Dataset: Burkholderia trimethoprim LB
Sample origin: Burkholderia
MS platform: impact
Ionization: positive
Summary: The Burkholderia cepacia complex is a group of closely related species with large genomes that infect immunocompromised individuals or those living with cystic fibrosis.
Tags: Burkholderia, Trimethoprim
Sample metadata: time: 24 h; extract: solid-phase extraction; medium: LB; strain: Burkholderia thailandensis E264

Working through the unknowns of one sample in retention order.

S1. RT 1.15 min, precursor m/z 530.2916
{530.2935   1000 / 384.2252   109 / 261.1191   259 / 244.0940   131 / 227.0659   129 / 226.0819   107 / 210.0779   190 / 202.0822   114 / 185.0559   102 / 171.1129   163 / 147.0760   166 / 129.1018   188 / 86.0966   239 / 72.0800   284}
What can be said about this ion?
Fragments with one fitting formula: 86.0966 C5H12N+, 72.0800 C4H10N+. Possible markers: 86.0966 (leucine or isoleucine immonium).

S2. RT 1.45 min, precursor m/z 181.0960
{181.0966   1000 [C9H13N2O2+ precursor] / 125.0708   243 [C6H9N2O+ (loss of C3H4O)] / 121.0642   47 [C8H9O+ (loss of CH4N2O)] / 70.0645   91 [C4H8N+]}
What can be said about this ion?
Best ion formula, uncertain: C9H13N2O2+. May be an in-source fragment. Estimated probability 0.81.

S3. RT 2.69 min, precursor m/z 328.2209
{328.2221   565 [C16H30N3O4+ precursor] / 230.1572   118 / 229.1538   1000 [C11H21N2O3+ (loss of C5H9NO)] / 215.1383   58 [C10H19N2O3+] / 197.1274   171 [C10H17N2O2+] / 169.1330   85 [C9H17N2O+] / 72.0801   120 [C4H10N+] / 70.0645   675 [C4H8N+]}
What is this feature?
Tentatively Diprotin B, CC(C)CC(NC(=O)C1CCCN1C(=O)C(N)C(C)C)C(=O)O or a related isomer (C16H29N3O4, [M+H]+). Likely class: Carboxylic acids and derivatives. Estimated probability 0.52.
Candidates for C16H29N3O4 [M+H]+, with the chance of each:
- Diprotin B, CC(C)CC(NC(=O)C1CCCN1C(=O)C(N)C(C)C)C(=O)O 0.30
- CCC(C)C(NC(=O)C1CCCN1C(=O)C(N)C(C)C)C(=O)O 0.11
- not listed 0.59

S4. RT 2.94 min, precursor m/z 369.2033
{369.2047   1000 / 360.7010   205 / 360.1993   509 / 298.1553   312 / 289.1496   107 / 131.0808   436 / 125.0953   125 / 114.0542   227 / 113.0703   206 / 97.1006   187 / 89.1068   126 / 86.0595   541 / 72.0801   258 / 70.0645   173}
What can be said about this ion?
Fragments with one fitting formula: 97.1006 C7H13+, 89.1068 C4H13N2+, 86.0595 C4H8NO+, 72.0801 C4H10N+, 70.0645 C4H8N+. Possible markers: 70.0645 (proline immonium).

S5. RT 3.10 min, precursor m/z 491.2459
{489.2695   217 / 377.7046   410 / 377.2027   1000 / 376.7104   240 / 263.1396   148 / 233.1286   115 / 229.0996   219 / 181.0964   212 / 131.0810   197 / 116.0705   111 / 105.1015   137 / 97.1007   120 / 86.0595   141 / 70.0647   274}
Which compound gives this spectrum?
Fragments with one fitting formula: 116.0705 C5H10NO2+, 105.1015 C4H13N2O+, 97.1007 C7H13+, 86.0595 C4H8NO+, 70.0647 C4H8N+. Possible markers: 70.0647 (proline immonium).

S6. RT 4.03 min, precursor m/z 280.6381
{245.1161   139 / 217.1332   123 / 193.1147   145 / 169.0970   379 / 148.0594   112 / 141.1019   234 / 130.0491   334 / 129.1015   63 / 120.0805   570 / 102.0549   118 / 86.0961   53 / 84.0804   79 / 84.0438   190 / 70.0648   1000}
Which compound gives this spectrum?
Fragments with one fitting formula: 70.0648 C4H8N+. Possible markers: 70.0648 (proline immonium).

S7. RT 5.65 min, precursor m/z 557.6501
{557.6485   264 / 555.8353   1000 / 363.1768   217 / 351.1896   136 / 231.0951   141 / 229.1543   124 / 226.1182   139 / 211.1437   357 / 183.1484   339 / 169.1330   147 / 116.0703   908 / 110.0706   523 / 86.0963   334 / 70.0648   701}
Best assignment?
Fragments with one fitting formula: 116.0703 C5H10NO2+, 86.0963 C5H12N+, 70.0648 C4H8N+. Possible markers: 86.0963 (leucine or isoleucine immonium), 70.0648 (proline immonium).

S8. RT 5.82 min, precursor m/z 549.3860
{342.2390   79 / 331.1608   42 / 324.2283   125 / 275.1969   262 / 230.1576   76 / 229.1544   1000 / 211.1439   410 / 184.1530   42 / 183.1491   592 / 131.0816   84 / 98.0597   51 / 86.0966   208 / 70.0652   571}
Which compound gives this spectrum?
Fragments with one fitting formula: 86.0966 C5H12N+, 70.0652 C4H8N+. Possible markers: 86.0966 (leucine or isoleucine immonium), 70.0652 (proline immonium).

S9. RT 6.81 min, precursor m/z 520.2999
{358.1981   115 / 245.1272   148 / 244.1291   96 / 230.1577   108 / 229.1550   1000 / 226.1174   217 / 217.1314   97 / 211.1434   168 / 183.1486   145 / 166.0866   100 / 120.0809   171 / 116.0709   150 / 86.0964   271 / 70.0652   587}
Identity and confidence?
Fragments with one fitting formula: 116.0709 C5H10NO2+, 86.0964 C5H12N+, 70.0652 C4H8N+. Possible markers: 86.0964 (leucine or isoleucine immonium), 70.0652 (proline immonium).

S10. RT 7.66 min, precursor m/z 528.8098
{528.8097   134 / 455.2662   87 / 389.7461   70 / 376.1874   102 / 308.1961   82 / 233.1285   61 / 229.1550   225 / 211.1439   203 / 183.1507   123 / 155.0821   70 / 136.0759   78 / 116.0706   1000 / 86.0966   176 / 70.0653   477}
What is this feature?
Fragments with one fitting formula: 116.0706 C5H10NO2+, 86.0966 C5H12N+, 70.0653 C4H8N+. Possible markers: 86.0966 (leucine or isoleucine immonium), 70.0653 (proline immonium).

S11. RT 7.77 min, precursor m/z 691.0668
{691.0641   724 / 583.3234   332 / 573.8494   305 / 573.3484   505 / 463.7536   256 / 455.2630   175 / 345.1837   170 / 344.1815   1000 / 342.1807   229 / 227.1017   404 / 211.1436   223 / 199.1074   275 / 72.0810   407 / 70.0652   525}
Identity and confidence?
Fragments with one fitting formula: 72.0810 C4H10N+, 70.0652 C4H8N+. Possible markers: 70.0652 (proline immonium).

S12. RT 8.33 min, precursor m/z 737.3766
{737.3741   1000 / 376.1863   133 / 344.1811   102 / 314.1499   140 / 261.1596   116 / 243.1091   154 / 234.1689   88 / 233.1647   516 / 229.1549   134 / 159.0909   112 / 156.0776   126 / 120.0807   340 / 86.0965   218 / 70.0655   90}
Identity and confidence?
Fragments with one fitting formula: 86.0965 C5H12N+, 70.0655 C4H8N+. Possible markers: 86.0965 (leucine or isoleucine immonium), 70.0655 (proline immonium).

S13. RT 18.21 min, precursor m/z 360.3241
{353.3047   391 / 313.2739   590 / 282.2770   247 [C18H36NO+ (loss of C4H7Na)] / 279.2718   283 / 239.2371   556 [C16H31O+] / 149.1332   418 [C11H17+] / 135.1172   247 [C10H15+] / 123.1180   326 [C9H15+] / 109.1014   513 [C8H13+] / 97.1011   767 [C7H13+] / 95.0857   1000 [C7H11+] / 85.1007   334 [C6H13+] / 83.0863   625 [C6H11+] / 81.0697   570 [C6H9+]}
Identity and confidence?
A weak lead: FA 22:1 amide, C22H43NO, [M+Na]+. This ion alone may not settle the call. Estimated probability 0.52.
